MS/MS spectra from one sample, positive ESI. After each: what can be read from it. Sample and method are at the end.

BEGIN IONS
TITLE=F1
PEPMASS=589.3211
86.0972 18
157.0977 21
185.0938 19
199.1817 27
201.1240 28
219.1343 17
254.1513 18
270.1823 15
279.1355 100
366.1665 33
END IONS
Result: Small ions: 157.0977 C7H13N2O2+. Retention time: 226 s.

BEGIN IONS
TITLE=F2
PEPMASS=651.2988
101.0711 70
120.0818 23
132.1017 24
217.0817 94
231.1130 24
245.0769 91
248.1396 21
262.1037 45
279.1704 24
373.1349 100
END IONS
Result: Small ions: 132.1017 C6H14NO2+, 101.0711 C4H9N2O+. Retention time: 226 s.

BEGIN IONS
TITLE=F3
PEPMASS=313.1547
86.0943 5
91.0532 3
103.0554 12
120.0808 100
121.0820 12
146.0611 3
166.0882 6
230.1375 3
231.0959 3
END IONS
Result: Likely Phe-Phe, NC(Cc1ccccc1)C(=O)NC(Cc1ccccc1)C(=O)O or a close isomer (C18H20N2O3, [M+H]+). Class: Carboxylic acids and derivatives. A better scan would help confirm this. Retention time: 227 s.
Possible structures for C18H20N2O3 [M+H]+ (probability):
- Phe-Phe, NC(Cc1ccccc1)C(=O)NC(Cc1ccccc1)C(=O)O (0.80)
- none of these (0.20)
Annotated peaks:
- 120.0808 C8H10N+

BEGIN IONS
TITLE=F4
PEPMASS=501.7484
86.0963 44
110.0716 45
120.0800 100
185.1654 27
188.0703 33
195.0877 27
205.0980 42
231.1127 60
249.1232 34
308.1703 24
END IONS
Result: Small ions: 110.0716 C5H8N3+, 86.0963 C5H12N+. Retention time: 230 s.

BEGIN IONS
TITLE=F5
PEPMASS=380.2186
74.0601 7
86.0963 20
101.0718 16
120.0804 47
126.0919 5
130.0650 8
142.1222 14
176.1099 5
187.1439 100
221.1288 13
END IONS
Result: [M+H]+ of C19H29N3O5; a weak lead is Thr-Ile-Phe, CCC(C)C(NC(=O)C(N)C(C)O)C(=O)NC(Cc1ccccc1)C(=O)O or something close to it. Retention time: 230 s.
Possible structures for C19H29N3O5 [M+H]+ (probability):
- Thr-Ile-Phe, CCC(C)C(NC(=O)C(N)C(C)O)C(=O)NC(Cc1ccccc1)C(=O)O (0.44)
- Thr-Leu-Phe, CC(C)CC(NC(=O)C(N)C(C)O)C(=O)NC(Cc1ccccc1)C(=O)O (0.07)
- none of these (0.49)
Annotated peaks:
- 74.0601 C3H8NO+
- 86.0963 C5H12N+
- 101.0718 C4H9N2O+
- 120.0804 C8H10N+
- 126.0919 C7H12NO+
- 130.0650 C9H8N+
- 142.1222 C8H16NO+
- 187.1439 C9H19N2O2+
- 221.1288 C12H17N2O2+

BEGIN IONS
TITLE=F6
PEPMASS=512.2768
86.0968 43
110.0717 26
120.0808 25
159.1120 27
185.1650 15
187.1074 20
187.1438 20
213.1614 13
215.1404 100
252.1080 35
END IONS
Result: Small ions: 120.0808 C8H10N+, 110.0717 C5H8N3+, 86.0968 C5H12N+. Retention time: 230 s.

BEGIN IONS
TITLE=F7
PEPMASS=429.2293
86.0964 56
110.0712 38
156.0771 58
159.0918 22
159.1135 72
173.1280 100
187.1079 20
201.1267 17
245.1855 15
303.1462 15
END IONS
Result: Small ions: 159.1135 C7H15N2O2+, 159.0918 C10H11N2+, 156.0771 C6H10N3O2+, 110.0712 C5H8N3+, 86.0964 C5H12N+. Retention time: 233 s.

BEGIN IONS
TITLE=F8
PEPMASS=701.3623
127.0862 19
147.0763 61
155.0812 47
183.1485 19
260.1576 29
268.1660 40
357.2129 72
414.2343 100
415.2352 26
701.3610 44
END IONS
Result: Small ions: 155.0812 C7H11N2O2+, 147.0763 C5H11N2O3+. Retention time: 234 s.

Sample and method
Source: Acinonyx jubatus
Instrument: maXis
Preparation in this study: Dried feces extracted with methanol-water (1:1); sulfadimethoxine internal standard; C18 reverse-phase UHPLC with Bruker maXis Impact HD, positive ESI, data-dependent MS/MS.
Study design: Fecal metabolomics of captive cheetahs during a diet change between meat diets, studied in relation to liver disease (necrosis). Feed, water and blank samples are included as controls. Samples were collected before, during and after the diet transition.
Health: healthy
Treatment: diet change to new meat diet
Material: feces
Time: Pre-transition
Method: C18 positive ESI maXis
Title: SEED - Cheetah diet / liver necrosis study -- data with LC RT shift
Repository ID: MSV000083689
